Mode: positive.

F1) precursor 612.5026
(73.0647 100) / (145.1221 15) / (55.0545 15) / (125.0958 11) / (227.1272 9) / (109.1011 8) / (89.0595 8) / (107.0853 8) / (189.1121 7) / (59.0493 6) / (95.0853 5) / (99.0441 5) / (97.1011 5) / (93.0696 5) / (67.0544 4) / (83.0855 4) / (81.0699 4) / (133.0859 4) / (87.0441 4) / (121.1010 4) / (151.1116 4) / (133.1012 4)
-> Small ions: 145.1221 C8H17O2+, 125.0958 C8H13O+, 109.1011 C8H13+, 107.0853 C8H11+, 99.0441 C5H7O2+, 97.1011 C7H13+, 95.0853 C7H11+, 89.0595 C4H9O2+, 73.0647 C4H9O+, 59.0493 C3H7O+, 55.0545 C4H7+. Ranked ion formulas (unconfirmed): C36H70NO4S+ (100% of fragment height). tR 5.9 min.

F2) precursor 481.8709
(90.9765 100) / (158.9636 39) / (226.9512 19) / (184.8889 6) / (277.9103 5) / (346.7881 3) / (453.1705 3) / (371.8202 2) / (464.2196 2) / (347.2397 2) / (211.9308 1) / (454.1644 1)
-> Likely inorganic or metal-containing ion. tR 12.1 min.

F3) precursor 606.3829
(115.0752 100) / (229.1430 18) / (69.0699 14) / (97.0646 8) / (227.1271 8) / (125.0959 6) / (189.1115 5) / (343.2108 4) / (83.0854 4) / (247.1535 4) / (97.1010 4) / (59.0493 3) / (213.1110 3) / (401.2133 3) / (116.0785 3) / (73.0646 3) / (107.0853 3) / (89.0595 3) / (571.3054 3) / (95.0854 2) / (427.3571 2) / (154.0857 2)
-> Ion C30H56NO11+, likely [M+NH4]+ of C30H52O11; structure open. tR 6.0 min.
Fragment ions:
69.0699 = C5H9+
83.0854 = C6H11+
97.0646 = C6H9O+
115.0752 = C6H11O2+
125.0959 = C8H13O+
189.1115 = C9H17O4+
227.1271 = C12H19O4+
229.1430 = C12H21O4+
247.1535 = C12H23O5+
343.2108 = C18H31O6+
Chance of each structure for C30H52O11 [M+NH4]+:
O=C(O)CCCCCOC(=O)CCCCCOC(=O)CCCCCOC(=O)CCCCCOC(=O)CCCCCO (in silico) (15%)
something else (85%)

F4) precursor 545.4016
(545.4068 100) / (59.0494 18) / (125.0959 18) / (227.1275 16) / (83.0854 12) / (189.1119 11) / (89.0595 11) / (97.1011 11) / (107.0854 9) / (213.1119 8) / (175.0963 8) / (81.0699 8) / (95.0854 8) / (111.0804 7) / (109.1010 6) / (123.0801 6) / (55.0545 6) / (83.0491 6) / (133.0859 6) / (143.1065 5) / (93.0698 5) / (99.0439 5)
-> Small ions: 143.1065 C8H15O2+, 133.0859 C6H13O3+, 125.0959 C8H13O+, 123.0801 C8H11O+, 111.0804 C7H11O+, 109.1010 C8H13+, 107.0854 C8H11+, 99.0439 C5H7O2+, 97.1011 C7H13+, 95.0854 C7H11+, 93.0698 C7H9+, 89.0595 C4H9O2+, 83.0854 C6H11+, 83.0491 C5H7O+, 81.0699 C6H9+, 59.0494 C3H7O+, 55.0545 C4H7+. Commonly read as 133.0859 (polyethylene glycol unit), 89.0595 (polyethylene glycol unit), though other structures fit. tR 5.5 min.

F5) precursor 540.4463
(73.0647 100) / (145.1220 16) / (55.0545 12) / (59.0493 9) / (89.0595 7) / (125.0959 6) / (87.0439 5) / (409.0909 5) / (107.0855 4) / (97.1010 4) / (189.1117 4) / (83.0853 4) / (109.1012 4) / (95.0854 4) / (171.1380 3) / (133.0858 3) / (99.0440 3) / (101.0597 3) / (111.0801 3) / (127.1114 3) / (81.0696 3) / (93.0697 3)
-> Small ions: 145.1220 C8H17O2+, 125.0959 C8H13O+, 89.0595 C4H9O2+, 87.0439 C4H7O2+, 73.0647 C4H9O+, 59.0493 C3H7O+, 55.0545 C4H7+. tR 5.5 min.

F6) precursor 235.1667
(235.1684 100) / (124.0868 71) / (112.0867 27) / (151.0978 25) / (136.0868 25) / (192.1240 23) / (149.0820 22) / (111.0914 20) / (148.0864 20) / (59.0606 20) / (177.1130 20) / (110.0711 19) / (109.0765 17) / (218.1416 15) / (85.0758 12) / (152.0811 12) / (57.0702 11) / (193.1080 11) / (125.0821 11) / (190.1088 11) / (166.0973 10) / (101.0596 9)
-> Losses from the precursor: C2H7N to 190.1088. Ranked ion formulas (unconfirmed): C11H19N6+ (79% of fragment height). If C11H19N6+: peaks explained: 192.1240 C9H14N5+, 190.1088 C9H12N5+, 151.0978 C7H11N4+, 149.0820 C7H9N4+, 148.0864 C8H10N3+, 136.0868 C7H10N3+, 125.0821 C5H9N4+, 124.0868 C6H10N3+, 112.0867 C5H10N3+, 111.0914 C6H11N2+, 110.0711 C5H8N3+, 109.0765 C6H9N2+, 85.0758 C4H9N2+, 59.0606 C2H7N2+, 57.0702 C4H9+. tR 12.0 min.

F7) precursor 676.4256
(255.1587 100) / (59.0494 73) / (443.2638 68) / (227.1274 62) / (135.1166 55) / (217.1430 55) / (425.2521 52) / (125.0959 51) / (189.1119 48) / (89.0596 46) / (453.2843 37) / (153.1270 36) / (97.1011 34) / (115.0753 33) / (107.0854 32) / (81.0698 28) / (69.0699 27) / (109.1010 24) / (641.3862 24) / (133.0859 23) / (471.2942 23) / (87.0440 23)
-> Best ion formula, uncertain: C34H62NO12+. tR 6.6 min.
Fragment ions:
59.0494 = C3H7O+
69.0699 = C5H9+
81.0698 = C6H9+
87.0440 = C4H7O2+
89.0596 = C4H9O2+
97.1011 = C7H13+
107.0854 = C8H11+
109.1010 = C8H13+
115.0753 = C6H11O2+
125.0959 = C8H13O+
133.0859 = C6H13O3+
135.1166 = C10H15+
153.1270 = C10H17O+
189.1119 = C9H17O4+
217.1430 = C11H21O4+
227.1274 = C12H19O4+
255.1587 = C14H23O4+
425.2521 = C23H37O7+
443.2638 = C23H39O8+
453.2843 = C25H41O7+
471.2942 = C25H43O8+

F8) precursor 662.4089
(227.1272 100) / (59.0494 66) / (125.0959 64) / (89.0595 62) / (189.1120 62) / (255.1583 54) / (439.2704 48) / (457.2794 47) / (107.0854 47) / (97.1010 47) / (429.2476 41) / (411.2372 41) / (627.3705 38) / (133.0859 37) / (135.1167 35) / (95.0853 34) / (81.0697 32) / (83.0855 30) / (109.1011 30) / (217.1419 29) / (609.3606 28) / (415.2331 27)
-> Best ion formula, uncertain: C33H60NO12+. Another ion of the same compound would help confirm this. tR 6.4 min.
Fragment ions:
59.0494 = C3H7O+
81.0697 = C6H9+
83.0855 = C6H11+
89.0595 = C4H9O2+
95.0853 = C7H11+
97.1010 = C7H13+
107.0854 = C8H11+
109.1011 = C8H13+
125.0959 = C8H13O+
133.0859 = C6H13O3+
135.1167 = C10H15+
189.1120 = C9H17O4+
227.1272 = C12H19O4+
255.1583 = C14H23O4+
411.2372 = C22H35O7+
415.2331 = C21H35O8+
429.2476 = C22H37O8+
457.2794 = C24H41O8+
609.3606 = C33H53O10+ (loss of 2 H2O + NH3)

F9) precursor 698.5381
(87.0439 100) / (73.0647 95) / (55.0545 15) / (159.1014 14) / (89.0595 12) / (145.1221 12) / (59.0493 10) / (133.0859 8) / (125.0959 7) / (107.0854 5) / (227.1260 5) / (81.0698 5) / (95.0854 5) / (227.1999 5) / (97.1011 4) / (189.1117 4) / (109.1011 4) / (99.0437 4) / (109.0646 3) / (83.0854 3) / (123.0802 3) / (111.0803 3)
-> Small ions: 159.1014 C8H15O3+, 145.1221 C8H17O2+, 133.0859 C6H13O3+, 125.0959 C8H13O+, 107.0854 C8H11+, 89.0595 C4H9O2+, 87.0439 C4H7O2+, 81.0698 C6H9+, 73.0647 C4H9O+, 59.0493 C3H7O+, 55.0545 C4H7+. Ranked ion formulas (unconfirmed): C40H76NO6S+ (97% of fragment height). tR 6.3 min.

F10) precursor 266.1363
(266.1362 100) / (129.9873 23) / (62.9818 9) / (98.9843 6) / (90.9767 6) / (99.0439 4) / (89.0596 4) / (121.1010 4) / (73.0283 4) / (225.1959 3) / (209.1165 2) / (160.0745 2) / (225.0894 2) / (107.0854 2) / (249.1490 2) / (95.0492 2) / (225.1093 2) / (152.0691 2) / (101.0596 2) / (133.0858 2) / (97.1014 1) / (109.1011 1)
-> Small ions: 133.0858 C6H13O3+, 121.1010 C9H13+, 109.1011 C8H13+, 107.0854 C8H11+, 101.0596 C5H9O2+, 99.0439 C5H7O2+, 97.1014 C7H13+, 95.0492 C6H7O+, 89.0596 C4H9O2+, 73.0283 C3H5O2+. Commonly read as 89.0596 (polyethylene glycol unit), though other structures fit. tR 12.0 min.

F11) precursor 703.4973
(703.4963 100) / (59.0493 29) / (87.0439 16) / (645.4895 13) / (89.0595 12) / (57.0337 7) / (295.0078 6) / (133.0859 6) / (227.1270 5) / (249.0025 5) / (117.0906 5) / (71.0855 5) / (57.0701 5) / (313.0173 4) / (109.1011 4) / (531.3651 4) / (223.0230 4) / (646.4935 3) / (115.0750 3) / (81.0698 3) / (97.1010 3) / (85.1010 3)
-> Ion C36H72NaO11+, likely [M+Na]+ of C36H72O11; structure open. Another ion of the same compound would help confirm this. tR 9.2 min.
Fragment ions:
57.0337 = C3H5O+
57.0701 = C4H9+
59.0493 = C3H7O+
71.0855 = C5H11+
81.0698 = C6H9+
85.1010 = C6H13+
87.0439 = C4H7O2+
89.0595 = C4H9O2+
97.1010 = C7H13+
109.1011 = C8H13+
115.0750 = C6H11O2+
117.0906 = C6H13O2+
133.0859 = C6H13O3+
227.1270 = C12H19O4+
645.4895 = C34H70NaO9+ (loss of C2H2O2)
703.4963 = precursor

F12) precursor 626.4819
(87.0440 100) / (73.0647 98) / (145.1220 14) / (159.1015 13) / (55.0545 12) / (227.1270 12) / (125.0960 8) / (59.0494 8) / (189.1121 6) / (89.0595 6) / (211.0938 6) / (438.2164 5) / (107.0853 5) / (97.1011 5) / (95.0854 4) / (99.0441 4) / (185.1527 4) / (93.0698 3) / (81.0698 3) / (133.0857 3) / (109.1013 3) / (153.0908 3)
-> Small ions: 159.1015 C8H15O3+, 145.1220 C8H17O2+, 125.0960 C8H13O+, 107.0853 C8H11+, 89.0595 C4H9O2+, 87.0440 C4H7O2+, 73.0647 C4H9O+, 59.0494 C3H7O+, 55.0545 C4H7+. Ranked ion formulas (unconfirmed): C32H68NO10+ (93% of fragment height). tR 5.9 min.

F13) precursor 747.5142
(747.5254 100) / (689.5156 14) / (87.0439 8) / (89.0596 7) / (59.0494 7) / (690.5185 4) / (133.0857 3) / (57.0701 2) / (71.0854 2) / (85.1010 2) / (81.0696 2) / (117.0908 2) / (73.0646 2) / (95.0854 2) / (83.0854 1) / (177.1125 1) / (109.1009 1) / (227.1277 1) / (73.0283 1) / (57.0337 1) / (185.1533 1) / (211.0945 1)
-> Small ions: 133.0857 C6H13O3+, 117.0908 C6H13O2+, 109.1009 C8H13+, 95.0854 C7H11+, 89.0596 C4H9O2+, 87.0439 C4H7O2+, 85.1010 C6H13+, 83.0854 C6H11+, 81.0696 C6H9+, 73.0646 C4H9O+, 73.0283 C3H5O2+, 71.0854 C5H11+, 59.0494 C3H7O+, 57.0701 C4H9+, 57.0337 C3H5O+. Commonly read as 133.0857 (polyethylene glycol unit), 89.0596 (polyethylene glycol unit), though other structures fit. Ranked ion formulas (unconfirmed): C38H77NaO10P+ (97% of fragment height). tR 9.2 min.

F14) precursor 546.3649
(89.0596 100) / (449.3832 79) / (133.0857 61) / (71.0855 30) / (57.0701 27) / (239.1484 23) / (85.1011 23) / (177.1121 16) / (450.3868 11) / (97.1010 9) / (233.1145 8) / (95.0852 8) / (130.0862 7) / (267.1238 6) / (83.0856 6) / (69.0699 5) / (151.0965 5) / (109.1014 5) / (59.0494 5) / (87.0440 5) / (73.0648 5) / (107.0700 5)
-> Ion C25H56NO9S+, likely [M+NH4]+ of C25H52O9S; structure open. tR 8.1 min.
Fragment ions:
57.0701 = C4H9+
59.0494 = C3H7O+
69.0699 = C5H9+
71.0855 = C5H11+
73.0648 = C4H9O+
83.0856 = C6H11+
85.1011 = C6H13+
87.0440 = C4H7O2+
89.0596 = C4H9O2+
95.0852 = C7H11+
97.1010 = C7H13+
107.0700 = C4H11O3+
109.1014 = C8H13+
133.0857 = C6H13O3+
151.0965 = C6H15O4+
177.1121 = C8H17O4+
239.1484 = C10H23O6+
449.3832 = C25H53O6+ (loss of H3NO3S)
Chance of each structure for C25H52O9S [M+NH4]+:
CCCCCCCCCCCCCCCOCCOCCOCCOCCOCCOS(=O)(=O)O (47%)
something else (53%)

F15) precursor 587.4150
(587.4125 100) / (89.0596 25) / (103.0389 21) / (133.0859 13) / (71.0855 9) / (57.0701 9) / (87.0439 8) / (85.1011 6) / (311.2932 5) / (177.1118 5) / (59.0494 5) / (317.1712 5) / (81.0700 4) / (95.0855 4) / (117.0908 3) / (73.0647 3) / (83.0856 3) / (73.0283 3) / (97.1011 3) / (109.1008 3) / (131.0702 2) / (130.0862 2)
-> Ranked ion formulas (unconfirmed): C32H59O9+ (95% of fragment height). If right, neutral C32H58O9, [M+H]+. If C32H59O9+: main product ions: 311.2932 C20H39O2+, 131.0702 C6H11O3+, 117.0908 C6H13O2+, 109.1008 C8H13+, 103.0389 C4H7O3+, 97.1011 C7H13+, 95.0855 C7H11+, 87.0439 C4H7O2+, 85.1011 C6H13+, 83.0856 C6H11+, 81.0700 C6H9+, 73.0647 C4H9O+, 73.0283 C3H5O2+, 71.0855 C5H11+, 59.0494 C3H7O+, 57.0701 C4H9+. tR 8.4 min.

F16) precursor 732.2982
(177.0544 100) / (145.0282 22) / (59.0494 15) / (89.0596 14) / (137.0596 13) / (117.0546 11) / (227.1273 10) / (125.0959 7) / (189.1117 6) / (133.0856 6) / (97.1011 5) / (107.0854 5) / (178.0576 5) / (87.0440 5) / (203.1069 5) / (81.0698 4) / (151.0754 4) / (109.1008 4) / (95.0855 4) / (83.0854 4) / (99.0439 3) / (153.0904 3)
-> Small ions: 137.0596 C8H9O2+, 133.0856 C6H13O3+, 125.0959 C8H13O+, 117.0546 C5H9O3+, 107.0854 C8H11+, 97.1011 C7H13+, 89.0596 C4H9O2+, 87.0440 C4H7O2+, 59.0494 C3H7O+. tR 5.9 min.

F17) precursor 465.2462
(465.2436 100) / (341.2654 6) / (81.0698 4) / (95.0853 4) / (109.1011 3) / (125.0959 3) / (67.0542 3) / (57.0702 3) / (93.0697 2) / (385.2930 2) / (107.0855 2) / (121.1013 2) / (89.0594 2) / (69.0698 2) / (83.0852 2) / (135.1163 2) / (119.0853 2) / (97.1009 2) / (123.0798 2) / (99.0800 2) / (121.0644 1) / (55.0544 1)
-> Best ion formula, uncertain: C23H38NaO8+. Another ion of the same compound would help confirm this. tR 6.6 min.
Fragment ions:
55.0544 = C4H7+
57.0702 = C4H9+
67.0542 = C5H7+
69.0698 = C5H9+
81.0698 = C6H9+
83.0852 = C6H11+
89.0594 = C4H9O2+
93.0697 = C7H9+
95.0853 = C7H11+
97.1009 = C7H13+
99.0800 = C6H11O+
107.0855 = C8H11+
109.1011 = C8H13+
119.0853 = C9H11+
121.0644 = C8H9O+
121.1013 = C9H13+
123.0798 = C8H11O+
125.0959 = C8H13O+
135.1163 = C10H15+
465.2436 = precursor

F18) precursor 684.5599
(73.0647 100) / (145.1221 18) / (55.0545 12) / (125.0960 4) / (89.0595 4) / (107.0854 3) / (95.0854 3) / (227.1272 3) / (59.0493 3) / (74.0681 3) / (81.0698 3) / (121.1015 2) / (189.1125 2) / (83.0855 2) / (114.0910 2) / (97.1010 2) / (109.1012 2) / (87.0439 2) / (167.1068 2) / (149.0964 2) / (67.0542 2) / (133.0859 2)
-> Small ions: 145.1221 C8H17O2+, 73.0647 C4H9O+, 55.0545 C4H7+. tR 6.4 min.

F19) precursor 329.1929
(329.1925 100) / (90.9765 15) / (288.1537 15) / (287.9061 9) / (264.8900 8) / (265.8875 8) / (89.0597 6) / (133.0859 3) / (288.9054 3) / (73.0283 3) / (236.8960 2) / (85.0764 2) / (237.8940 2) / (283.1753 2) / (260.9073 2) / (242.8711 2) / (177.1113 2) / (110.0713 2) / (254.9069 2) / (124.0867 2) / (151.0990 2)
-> Small ions: 133.0859 C6H13O3+, 124.0867 C6H10N3+, 110.0713 C5H8N3+, 89.0597 C4H9O2+, 85.0764 C4H9N2+, 73.0283 C3H5O2+. Commonly read as 133.0859 (polyethylene glycol unit), 89.0597 (polyethylene glycol unit), though other structures fit. tR 11.8 min.

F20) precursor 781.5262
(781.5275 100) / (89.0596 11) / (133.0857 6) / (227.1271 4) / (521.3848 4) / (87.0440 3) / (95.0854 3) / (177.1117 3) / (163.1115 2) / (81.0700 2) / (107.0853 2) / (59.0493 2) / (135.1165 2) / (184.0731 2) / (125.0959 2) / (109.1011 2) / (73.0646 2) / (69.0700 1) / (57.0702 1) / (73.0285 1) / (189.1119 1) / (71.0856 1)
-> Ion C38H78NaO14+, likely [M+Na]+ of C38H78O14; structure open. Another ion of the same compound would help confirm this. tR 7.2 min.
Fragment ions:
57.0702 = C4H9+
59.0493 = C3H7O+
69.0700 = C5H9+
71.0856 = C5H11+
73.0285 = C3H5O2+
73.0646 = C4H9O+
81.0700 = C6H9+
87.0440 = C4H7O2+
89.0596 = C4H9O2+
95.0854 = C7H11+
107.0853 = C8H11+
109.1011 = C8H13+
125.0959 = C8H13O+
133.0857 = C6H13O3+
135.1165 = C10H15+
163.1115 = C11H15O+
177.1117 = C8H17O4+
184.0731 = C9H12O4+•
189.1119 = C9H17O4+
227.1271 = C12H19O4+
781.5275 = precursor

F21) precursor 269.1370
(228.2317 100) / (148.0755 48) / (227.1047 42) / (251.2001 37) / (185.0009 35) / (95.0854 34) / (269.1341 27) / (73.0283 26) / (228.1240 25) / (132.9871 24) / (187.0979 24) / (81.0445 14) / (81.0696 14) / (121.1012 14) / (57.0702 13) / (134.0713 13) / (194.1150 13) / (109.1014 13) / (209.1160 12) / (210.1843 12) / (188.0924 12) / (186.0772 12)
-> Losses from the precursor: C2H4O2 to 209.1160. Small ions: 134.0713 C7H8N3+, 121.1012 C9H13+, 109.1014 C8H13+, 95.0854 C7H11+, 81.0696 C6H9+, 81.0445 C4H5N2+, 73.0283 C3H5O2+, 57.0702 C4H9+. tR 10.8 min.

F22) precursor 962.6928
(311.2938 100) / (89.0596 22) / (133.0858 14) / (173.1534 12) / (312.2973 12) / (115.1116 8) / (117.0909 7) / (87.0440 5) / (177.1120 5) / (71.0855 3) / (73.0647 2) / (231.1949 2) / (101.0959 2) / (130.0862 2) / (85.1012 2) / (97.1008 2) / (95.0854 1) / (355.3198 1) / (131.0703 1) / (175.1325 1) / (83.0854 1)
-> Best ion formula, uncertain: C48H100NO17+. tR 8.8 min.
Fragment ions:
87.0440 = C4H7O2+
89.0596 = C4H9O2+
115.1116 = C7H15O+
117.0909 = C6H13O2+
133.0858 = C6H13O3+
173.1534 = C10H21O2+
177.1120 = C8H17O4+
311.2938 = C20H39O2+
Chance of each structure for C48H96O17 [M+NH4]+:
CCCCCCCCCCCCCCCCCC(=O)OCCOCCOCCOCCOCCOCCOCCOCCOCCOCCOCCOCCOCCOCCOCCO (in silico) (19%)
something else (81%)

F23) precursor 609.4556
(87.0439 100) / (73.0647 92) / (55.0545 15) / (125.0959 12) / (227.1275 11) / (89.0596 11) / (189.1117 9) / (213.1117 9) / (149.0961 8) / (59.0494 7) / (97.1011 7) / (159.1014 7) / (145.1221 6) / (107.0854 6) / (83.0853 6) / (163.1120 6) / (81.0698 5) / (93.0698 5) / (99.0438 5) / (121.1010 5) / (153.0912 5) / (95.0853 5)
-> Small ions: 163.1120 C11H15O+, 159.1014 C8H15O3+, 149.0961 C10H13O+, 145.1221 C8H17O2+, 125.0959 C8H13O+, 121.1010 C9H13+, 107.0854 C8H11+, 99.0438 C5H7O2+, 97.1011 C7H13+, 93.0698 C7H9+, 89.0596 C4H9O2+, 87.0439 C4H7O2+, 83.0853 C6H11+, 81.0698 C6H9+, 73.0647 C4H9O+, 59.0494 C3H7O+, 55.0545 C4H7+. Ranked ion formulas (unconfirmed): C32H65O10+ (100% of fragment height). tR 5.9 min.

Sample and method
Source given for the study: built environment
Mass spectrometer: Q Exactive
Material: leather surface swab
Setting: research building
Extract: 50% ethanol
Method: C18 positive ESI Q Exactive Plus
Surface location: couch_Rarmrest
Project: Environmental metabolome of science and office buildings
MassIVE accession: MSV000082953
